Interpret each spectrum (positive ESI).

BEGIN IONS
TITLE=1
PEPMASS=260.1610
70.0661 7 C4H8N+
83.0620 30
84.0451 100 C4H6NO+
84.0811 12 C5H10N+
86.0977 99
87.1008 9
101.0716 7 C4H9N2O+
102.0559 17 C4H8NO2+
120.0802 8 C8H10N+
129.0680 22
129.1043 7
132.1015 42 C6H14NO2+
135.0678 16 C8H9NO+•
143.1181 20 C7H15N2O+
147.1137 7 C6H15N2O2+
175.1219 7
196.1456 12 C10H18N3O+ loss of CH2O2 + H2O
197.1286 61 C10H17N2O2+ loss of CH5NO2
198.1322 11
215.1408 6
242.1518 34
243.1372 12
END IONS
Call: [M+H]+ of C11H21N3O4; a weak lead is Gln-Leu, CC(C)CC(NC(=O)C(N)CCC(N)=O)C(=O)O or something close to it. RT = 33 s.
Structure candidates for C11H21N3O4 [M+H]+, most likely first: Gln-Leu, CC(C)CC(NC(=O)C(N)CCC(N)=O)C(=O)O (0.53); Gln-Ile, CCC(C)C(NC(=O)C(N)CCC(N)=O)C(=O)O (0.05); not listed (0.42)

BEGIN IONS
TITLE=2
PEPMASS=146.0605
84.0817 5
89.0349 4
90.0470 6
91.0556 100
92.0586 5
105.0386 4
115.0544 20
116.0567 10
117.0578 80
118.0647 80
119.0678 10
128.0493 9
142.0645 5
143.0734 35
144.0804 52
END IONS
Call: The ion is C9H8NO+. Possibly formed in the source. RT = 54 s

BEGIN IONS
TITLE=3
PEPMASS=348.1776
84.0442 14 C4H6NO+
86.0974 19 C5H12N+
98.0600 10 C5H8NO+
102.0555 42 C4H8NO2+
120.0829 24
126.0558 64 C6H8NO2+
132.1018 40 C6H14NO2+
136.0757 9 C8H10NO+
144.0676 42
153.0638 12
154.0502 30 C7H8NO3+
156.1026 15 C8H14NO2+
171.0775 34 C7H11N2O3+
173.1287 19 C8H17N2O2+
183.1128 35 C9H15N2O2+
188.0726 14
189.0870 100 C7H13N2O4+
190.0912 12
197.1266 15
201.1251 27
217.0827 15 C8H13N2O5+
243.1336 14 C11H19N2O4+
END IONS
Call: [M+H]+ of C14H25N3O7; a weak lead is Ser-Glu-Ile, CCC(C)C(NC(=O)C(CCC(=O)O)NC(=O)C(N)CO)C(=O)O or something close to it. RT = 55 s.
Structure candidates for C14H25N3O7 [M+H]+, most likely first: Ser-Glu-Leu, CC(C)CC(NC(=O)C(CCC(=O)O)NC(=O)C(N)CO)C(=O)O (0.12); Ser-Glu-Ile, CCC(C)C(NC(=O)C(CCC(=O)O)NC(=O)C(N)CO)C(=O)O (0.10); not listed (0.78)

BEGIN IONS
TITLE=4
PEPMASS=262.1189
61.0120 5
85.0410 4
103.0544 7 C8H7+
104.0542 7
118.0649 16 C8H8N+
120.0809 62 C8H10N+
130.0660 24 C9H8N+
132.0799 32
142.0628 8
144.0808 29 C10H10N+
146.0591 81
147.0587 7
159.0923 24 C10H11N2+
170.0608 19 C11H8NO+ loss of C2H8N2O2
171.0910 9
187.0868 5 C11H11N2O+ loss of C2H5NO2
188.0709 100 C11H10NO2+ loss of C2H6N2O
189.0743 9
END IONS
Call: [M+H]+ of C13H15N3O3; probably Glycyl-tryptophan, NCC(=O)NC(Cc1c[nH]c2ccccc12)C(=O)O or a near isomer. Likely class: Carboxylic acids and derivatives. RT = 96 s.
Structure candidates for C13H15N3O3 [M+H]+, most likely first: Glycyl-tryptophan, NCC(=O)NC(Cc1c[nH]c2ccccc12)C(=O)O (0.71); not listed (0.29)

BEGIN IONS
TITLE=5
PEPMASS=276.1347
102.0556 3
115.0540 3
116.0728 2
118.0665 6 C8H8N+
130.0661 5 C9H8N+
132.0821 11 C9H10N+
133.0852 2
143.0746 4
144.0814 14 C10H10N+
146.0603 62 C9H8NO+
147.0638 5
158.0826 12 C7H12NO3+
159.0920 14 C10H11N2+
170.0613 10 C11H8NO+
176.0886 4
188.0708 100 C11H10NO2+ loss of C3H8N2O
189.0756 14
205.0996 9
END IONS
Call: [M+H]+ of C14H17N3O3; probably Alanyl-tryptophan, CC(N)C(=O)NC(Cc1c[nH]c2ccccc12)C(=O)O or a near isomer. RT = 103 s.
Structure candidates for C14H17N3O3 [M+H]+, most likely first: Alanyl-tryptophan, CC(N)C(=O)NC(Cc1c[nH]c2ccccc12)C(=O)O (0.71); not listed (0.29)

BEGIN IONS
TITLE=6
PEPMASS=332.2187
86.0975 19 C5H12N+
101.0729 16
142.1221 27 C8H16NO+
143.1084 5
149.0571 6 C4H9N2O4+
187.1451 100 C9H19N2O2+
188.0676 11 C6H10N3O4+
188.1476 12
END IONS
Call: Likely formula C15H29N3O5 ([M+H]+, ion C15H30N3O5+). This scan alone may not settle the call. RT = 120 s.
Structure candidates for C15H29N3O5 [M+H]+, most likely first: Thr-Ile-Val, CCC(C)C(NC(=O)C(N)C(C)O)C(=O)NC(C(=O)O)C(C)C (0.09); Thr-Leu-Val, CC(C)CC(NC(=O)C(N)C(C)O)C(=O)NC(C(=O)O)C(C)C (0.04); not listed (0.87)

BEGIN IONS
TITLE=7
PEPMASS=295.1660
91.0553 13 C7H7+
110.0719 8
119.0510 14
120.0809 5 C8H10N+
136.0768 100 C8H10NO+
137.0784 9
END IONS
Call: Ion formula probably C15H23N2O4+. This spectrum alone may not be enough to confirm it. RT = 122 s.
Structure candidates for C15H22N2O4 [M+H]+, most likely first: CC(=O)NCCCCNC(=O)CCc1ccc(O)c(O)c1 (in silico) (0.14); not listed (0.86)

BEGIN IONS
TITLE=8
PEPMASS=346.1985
86.0984 23
88.0391 3
96.0800 4
98.0225 4
127.0874 9 C6H11N2O+
128.0867 3
132.1019 4 C6H14NO2+
138.0902 5
141.1028 35 C7H13N2O+
142.0895 5
142.1064 5
152.0726 6
155.1176 3
156.1021 27 C8H14NO2+
157.1072 5
166.0856 5
169.0973 10 C8H13N2O2+
183.1159 9
186.1231 17
201.1234 100 C9H17N2O3+
202.1275 7
END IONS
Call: Ion formula probably C15H28N3O6+. RT = 156 s.
Structure candidates for C15H27N3O6 [M+H]+, most likely first: Leu-Asp-Val, CC(C)CC(N)C(=O)NC(CC(=O)O)C(=O)NC(C(=O)O)C(C)C (0.18); Asp-Leu-Val, CC(C)CC(NC(=O)C(N)CC(=O)O)C(=O)NC(C(=O)O)C(C)C (0.10); Asp-Ile-Val, CCC(C)C(NC(=O)C(N)CC(=O)O)C(=O)NC(C(=O)O)C(C)C (0.10); Ile-Asp-Val, CCC(C)C(N)C(=O)NC(CC(=O)O)C(=O)NC(C(=O)O)C(C)C (0.06); Val-Asp-Ile, CCC(C)C(NC(=O)C(CC(=O)O)NC(=O)C(N)C(C)C)C(=O)O (0.04); not listed (0.52)

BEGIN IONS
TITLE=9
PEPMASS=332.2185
86.0969 6 C5H12N+
101.0727 11
110.0965 6 C7H12N+
120.0819 20 C8H10N+
128.1086 16
129.1033 6 C6H13N2O+
149.0610 13 C9H9O2+
173.1292 100 C8H17N2O2+
174.1320 16
187.1115 7 C13H15O+
187.1453 23 C9H19N2O2+
201.1196 6
END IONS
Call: Likely formula C15H29N3O5 ([M+H]+, ion C15H30N3O5+). RT = 156 s.
Structure candidates for C15H29N3O5 [M+H]+, most likely first: Thr-Val-Ile, CCC(C)C(NC(=O)C(NC(=O)C(N)C(C)O)C(C)C)C(=O)O (0.19); Thr-Val-Leu, CC(C)CC(NC(=O)C(NC(=O)C(N)C(C)O)C(C)C)C(=O)O (0.17); not listed (0.64)

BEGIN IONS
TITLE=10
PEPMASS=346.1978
72.0821 7
86.0973 15 C5H12N+
88.0399 4
110.0727 4
116.0703 5 C5H10NO2+
124.0759 4
127.0882 25
128.0725 5
129.1010 6
132.1025 8 C6H14NO2+
142.0855 43
143.0862 4
152.0717 7 C8H10NO2+
169.0980 6 C8H13N2O2+
170.0819 10 C8H12NO3+
187.1086 100 C8H15N2O3+
188.1105 11
196.1448 6 C10H18N3O+
201.1246 7 C9H17N2O3+
215.1056 4
END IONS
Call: [M+H]+ of C15H27N3O6; a weak lead is Asp-Val-Leu, CC(C)CC(NC(=O)C(NC(=O)C(N)CC(=O)O)C(C)C)C(=O)O or something close to it. RT = 164 s.
Structure candidates for C15H27N3O6 [M+H]+, most likely first: Asp-Val-Leu, CC(C)CC(NC(=O)C(NC(=O)C(N)CC(=O)O)C(C)C)C(=O)O (0.15); Asp-Val-Ile, CCC(C)C(NC(=O)C(NC(=O)C(N)CC(=O)O)C(C)C)C(=O)O (0.08); not listed (0.77)

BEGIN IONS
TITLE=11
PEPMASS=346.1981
72.0821 4
84.0454 4
86.0974 16 C5H12N+
110.0726 5
127.0872 20 C6H11N2O+
129.0657 7 C5H9N2O2+
141.1021 4
142.0861 34 C7H12NO2+
146.0577 4
152.0704 6 C8H10NO2+
166.0859 4
169.0955 6
170.0845 5
187.1092 100 C8H15N2O3+
188.0736 8
188.1103 9
197.1285 12 C10H17N2O2+
200.1414 4
212.0917 5 C10H14NO4+
215.1060 4
215.1388 8 C10H19N2O3+
231.1716 5 C11H23N2O3+
END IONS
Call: [M+H]+ of C15H27N3O6; a weak lead is Asp-Val-Leu, CC(C)CC(NC(=O)C(NC(=O)C(N)CC(=O)O)C(C)C)C(=O)O or something close to it. RT = 172 s.
Structure candidates for C15H27N3O6 [M+H]+, most likely first: Asp-Val-Leu, CC(C)CC(NC(=O)C(NC(=O)C(N)CC(=O)O)C(C)C)C(=O)O (0.14); Asp-Val-Ile, CCC(C)C(NC(=O)C(NC(=O)C(N)CC(=O)O)C(C)C)C(=O)O (0.08); not listed (0.78)

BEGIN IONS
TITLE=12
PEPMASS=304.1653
72.0831 3
86.0972 7 C5H12N+
110.0740 4
118.0681 4
132.0807 8 C9H10N+
143.0729 4
143.1180 5 C7H15N2O+
144.0833 10
146.0606 38 C9H8NO+
156.0724 6
159.0915 12 C10H11N2+
170.0605 3
188.0390 4
188.0721 100 C11H10NO2+
189.0761 17
205.0976 15 C11H13N2O2+ loss of C5H9NO
END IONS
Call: [M+H]+ of C16H21N3O3; a weak lead is Val-trp, CC(C)C(N)C(=O)NC(Cc1c[nH]c2ccccc12)C(=O)O or something close to it. Likely class: Carboxylic acids and derivatives. RT = 174 s.
Structure candidates for C16H21N3O3 [M+H]+, most likely first: Val-trp, CC(C)C(N)C(=O)NC(Cc1c[nH]c2ccccc12)C(=O)O (0.62); 2-(2-aminopentanoylamino)-3-(1H-indol-3-yl)propanoic acid, CCCC(N)C(=O)NC(Cc1c[nH]c2ccccc12)C(=O)O (0.07); tryptophylvaline, CC(C)C(NC(=O)C(N)Cc1c[nH]c2ccccc12)C(=O)O (0.04); not listed (0.27)

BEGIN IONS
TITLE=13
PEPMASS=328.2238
70.0662 24 C4H8N+
72.0818 8 C4H10N+
84.0821 2
86.0975 10 C5H12N+
98.0616 2
105.0355 2
110.0706 7 C5H8N3+
120.0802 4
136.0755 3
156.0731 2
169.1339 9 C9H17N2O+
183.1518 6
197.1284 4
215.1393 80 C10H19N2O3+
216.1451 4
229.0820 3
229.1547 100 C11H21N2O3+ loss of C5H9NO
230.1597 9
231.1568 3
END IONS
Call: [M+H]+ of C16H29N3O4; a weak lead is CCC(C)C(NC(=O)C1CCCN1C(=O)C(N)C(C)C)C(=O)O or something close to it. RT = 180 s.
Structure candidates for C16H29N3O4 [M+H]+, most likely first: Ile-Pro-Val, CCC(C)C(N)C(=O)N1CCCC1C(=O)NC(C(=O)O)C(C)C (0.28); Leu-Pro-Val, CC(C)CC(N)C(=O)N1CCCC1C(=O)NC(C(=O)O)C(C)C (0.14); Diprotin B, CC(C)CC(NC(=O)C1CCCN1C(=O)C(N)C(C)C)C(=O)O (0.08); CCC(C)C(NC(=O)C1CCCN1C(=O)C(N)C(C)C)C(=O)O (0.06); not listed (0.44)

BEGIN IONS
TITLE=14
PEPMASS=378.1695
84.0806 4
86.0972 19 C5H12N+
88.0403 3
104.0548 8
120.0826 4
133.0309 7
138.0924 4 C8H12NO+
141.1033 12 C7H13N2O+
150.0579 12 C5H12NO2S+
156.1026 23 C8H14NO2+
164.1089 4
166.1239 4 C10H16NO+
182.1204 3
183.1130 7 C9H15N2O2+
184.0949 3
185.0929 5 C8H13N2O3+
200.1286 10 C10H18NO3+
201.1241 100 C9H17N2O3+
202.1276 9
263.1378 5
264.1431 4
323.1946 7
END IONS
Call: Likely formula C15H27N3O6S ([M+H]+, ion C15H28N3O6S+). Likely class: Polypeptides. RT = 181 s.
Structure candidates for C15H27N3O6S [M+H]+, most likely first: Asp-Leu-Met, CSCCC(NC(=O)C(CC(C)C)NC(=O)C(N)CC(=O)O)C(=O)O (0.06); Asp-Ile-Met, CCC(C)C(NC(=O)C(N)CC(=O)O)C(=O)NC(CCSC)C(=O)O (0.06); not listed (0.88)

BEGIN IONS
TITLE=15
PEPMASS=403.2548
72.0827 20
86.0972 72 C5H12N+
87.1001 5
129.1036 8
130.0889 5
130.1077 5
143.1185 70 C7H15N2O+
144.1214 9
155.0838 7
157.0981 5 C7H13N2O2+
157.1348 5 C8H17N2O+
171.1152 24
171.1500 100 C9H19N2O+
172.1528 10
175.1099 10
185.1652 24 C10H21N2O+
199.1445 36 C10H19N2O2+
199.1842 6
200.1437 5 C14H18N+
203.1385 24
213.1612 5 C11H21N2O2+
233.1488 12
END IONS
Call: Likely formula C18H34N4O6 ([M+H]+, ion C18H35N4O6+). Likely class: Polypeptides. This scan alone may not settle the call. RT = 185 s

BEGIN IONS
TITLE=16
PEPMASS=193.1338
84.0831 7
103.0547 4
107.0505 4
108.0800 4
120.0809 15 C8H10N+ loss of C3H7NO
121.0844 4
132.0799 4
135.0433 7
136.0728 4
136.1118 16 C9H14N+ loss of C2H3NO
148.0769 5 C9H10NO+ loss of C2H7N
148.1103 11
150.0914 38 C9H12NO+ loss of C2H5N
151.1242 5 C9H15N2+ loss of C2H2O
164.1076 100 C10H14NO+ loss of CH3N
165.1081 16
176.1060 17
191.1552 13
193.1320 17 C11H17N2O+ (precursor)
END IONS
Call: Ion formula probably C11H17N2O+. This ion alone may not settle the call. RT = 197 s

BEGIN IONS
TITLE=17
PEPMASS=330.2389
70.0662 4
72.0820 43
84.0820 4
86.0971 19 C5H12N+
104.0482 3
110.0717 9 C5H8N3+
120.0793 9
127.0863 2
129.1021 13 C6H13N2O+
130.0864 4
132.1045 9
136.0773 3
156.0796 4
156.1031 3
171.1495 100 C9H19N2O+
172.1524 9
173.1288 17 C8H17N2O2+
185.1665 4
199.1436 14
201.1284 3
231.1723 19
232.1767 4
END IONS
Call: Likely formula C16H31N3O4 ([M+H]+, ion C16H32N3O4+). This scan alone may not settle the call. RT = 199 s

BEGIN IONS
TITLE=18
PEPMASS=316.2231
84.0805 12 C5H10N+
86.0969 100 C5H12N+
87.1013 8
105.0331 7 C7H5O+
110.0724 25 C5H8N3+
116.0706 6 C5H10NO2+
120.0811 20 C8H10N+
129.1025 32 C6H13N2O+
130.0542 5
132.1042 7
136.0766 8 C8H10NO+
149.0613 20
156.0757 8
157.1330 90
158.1369 11
163.1128 7 C11H15O+
169.0987 6
173.1293 5 C8H17N2O2+
175.1160 9
185.1270 8
188.0701 6
253.1664 5
END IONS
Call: [M+H]+ of C15H29N3O4; a weak lead is Ala-Leu-Ile, CCC(C)C(NC(=O)C(CC(C)C)NC(=O)C(C)N)C(=O)O or something close to it. RT = 204 s

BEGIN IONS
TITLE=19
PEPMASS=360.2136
84.0453 14 C4H6NO+
84.0818 15 C5H10N+
86.0970 100 C5H12N+
102.0556 18 C4H8NO2+
110.0726 12
116.0718 15 C5H10NO2+
120.0798 28
129.1036 27 C6H13N2O+
132.1037 16
141.1033 45 C7H13N2O+
155.1183 86 C8H15N2O+
156.1239 12
157.1344 36 C8H17N2O+
158.0817 75 C7H12NO3+
159.0917 11 C10H11N2+
166.0874 14 C9H12NO2+
176.0923 50 C7H14NO4+
183.1141 36 C9H15N2O2+
188.0724 20
200.1394 80 C9H18N3O2+
201.1261 13
229.1548 12 C11H21N2O3+
END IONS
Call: Ion formula probably C16H30N3O6+. RT = 205 s.
Structure candidates for C16H29N3O6 [M+H]+, most likely first: Asp-Ile-Leu, CCC(C)C(NC(=O)C(N)CC(=O)O)C(=O)NC(CC(C)C)C(=O)O (0.06); Leu-Asp-Leu, CC(C)CC(N)C(=O)NC(CC(=O)O)C(=O)NC(CC(C)C)C(=O)O (0.05); Asp-Ile-Ile, CCC(C)C(NC(=O)C(NC(=O)C(N)CC(=O)O)C(C)CC)C(=O)O (0.04); Asp-Leu-Leu, CC(C)CC(NC(=O)C(CC(C)C)NC(=O)C(N)CC(=O)O)C(=O)O (0.04); CC(=O)NC(CO)C(=O)NC(CC(C)C)C(=O)NC(C(=O)O)C(C)C (0.04); not listed (0.77)

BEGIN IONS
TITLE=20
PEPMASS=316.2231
70.0662 4 C4H8N+
84.0817 15 C5H10N+
86.0973 85 C5H12N+
87.0985 4
110.0716 23 C5H8N3+
112.0841 6
116.0697 5
120.0800 11
129.1028 25 C6H13N2O+
130.0866 7 C6H12NO2+
136.0766 11 C8H10NO+
144.0808 8 C10H10N+
146.0589 7
149.0584 9
156.0782 5
157.1347 100 C8H17N2O+
158.1407 10
175.1195 6
183.1148 4
185.1299 10 C9H17N2O2+
188.0713 28
205.0944 7
END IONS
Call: [M+H]+ of C15H29N3O4; a weak lead is Ala-Leu-Ile, CCC(C)C(NC(=O)C(CC(C)C)NC(=O)C(C)N)C(=O)O or something close to it. RT = 205 s

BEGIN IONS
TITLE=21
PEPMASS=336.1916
70.0671 5
84.0824 4
110.0699 12
120.0811 100 C8H10N+
121.0837 13
129.1028 7 C6H13N2O+
130.0658 4 C9H8N+
130.0857 4 C6H12NO2+
132.1027 8 C6H14NO2+
136.0785 5
143.1182 10 C7H15N2O+
146.0600 5 C9H8NO+
148.0018 3
149.0961 4 C10H13O+
159.0826 4
163.0956 3
177.1035 26 C10H13N2O+
178.1058 5
189.0406 4
191.1071 3
231.1243 4
336.1948 5 C17H26N3O4+ (precursor)
END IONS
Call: Likely formula C17H25N3O4 ([M+H]+, ion C17H26N3O4+). This scan alone may not settle the call. RT = 227 s.
Structure candidates for C17H25N3O4 [M+H]+, most likely first: Gly-Leu-Phe, CC(C)CC(NC(=O)CN)C(=O)NC(Cc1ccccc1)C(=O)O (0.21); not listed (0.79)

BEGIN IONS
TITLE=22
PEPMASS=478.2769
86.0965 25 C5H12N+
120.0806 25 C8H10N+
129.1024 36 C6H13N2O+
130.0862 14 C6H12NO2+
136.0400 29 C7H6NO2+
141.1015 22
143.1185 78 C7H15N2O+
147.1145 19
169.0959 22
187.1089 24 C8H15N2O3+
187.1451 14 C9H19N2O2+
201.1242 17 C9H17N2O3+
215.1392 18 C10H19N2O3+
258.1448 21 C11H20N3O4+
276.1556 19 C11H22N3O5+
284.1257 100 C14H20O6+•
285.1269 18
300.1554 23 C13H22N3O5+
369.2137 24 C16H33O9+
393.2234 32 C17H33N2O8+ loss of C4H7NO
393.7259 25
397.2084 33
END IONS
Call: Ion formula probably C21H40N3O9+. This spectrum alone may not be enough to confirm it. RT = 228 s

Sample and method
Source given for the study: food metagenome
Acquired on: maXis
Material: food
Method: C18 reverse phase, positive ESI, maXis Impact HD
Extract: ethanol-water
Dataset: GFOP - Food - Plate1-26;28
